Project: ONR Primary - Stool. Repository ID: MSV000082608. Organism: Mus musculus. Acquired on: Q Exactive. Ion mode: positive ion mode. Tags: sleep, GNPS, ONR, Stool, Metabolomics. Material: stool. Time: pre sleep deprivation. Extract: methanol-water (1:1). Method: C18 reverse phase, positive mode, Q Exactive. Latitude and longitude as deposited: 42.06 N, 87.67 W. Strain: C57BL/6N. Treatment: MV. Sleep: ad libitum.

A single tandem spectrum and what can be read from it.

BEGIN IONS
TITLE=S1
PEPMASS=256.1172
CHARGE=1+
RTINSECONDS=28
70.0654 43 C4H8N+ loss of C8H10O5
81.0334 7 C5H5O+ loss of C7H13NO4
84.0445 8 C4H6NO+ loss of C8H12O4
84.0808 77 C5H10N+ loss of C7H8O5
85.0284 29 C4H5O2+ loss of C8H13NO3
85.0649 7 C5H9O+ loss of C7H9NO4
87.0440 6 C4H7O2+ loss of C8H11NO3
94.0647 6 C6H8N+ loss of C6H10O5
95.0604 7
98.0600 18 C5H8NO+ loss of C7H10O4
100.0754 10 C5H10NO+ loss of C7H8O4
109.1423 6
110.0713 17
112.0756 12 C6H10NO+ loss of C6H8O4
114.0546 7 C5H8NO2+ loss of C7H10O3
116.0705 19 C5H10NO2+ loss of C7H8O3
120.0806 6 C8H10N+ loss of C4H8O5
126.0549 44 C6H8NO2+ loss of C6H10O3
130.0860 7 C6H12NO2+ loss of C6H6O3
133.0314 46
150.1019 6
152.0711 8 C8H10NO2+ loss of C4H8O3
164.0695 7 C9H10NO2+ loss of C3H8O3
191.1181 9
192.0999 6
196.0719 21 C10H12O4+•
196.0962 19 C10H14NO3+ loss of C2H4O2
197.1282 32
198.1126 56 C10H16NO3+ loss of C2H2O2
210.0753 6 C10H12NO4+ loss of C2H6O
210.1102 38
227.1391 7
238.0704 20
238.1091 6
239.1017 8
256.1190 100 C12H18NO5+ precursor
END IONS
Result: Ion C12H18NO5+, likely [M+H]+ of C12H17NO5; structure open. Estimated probability 0.72.
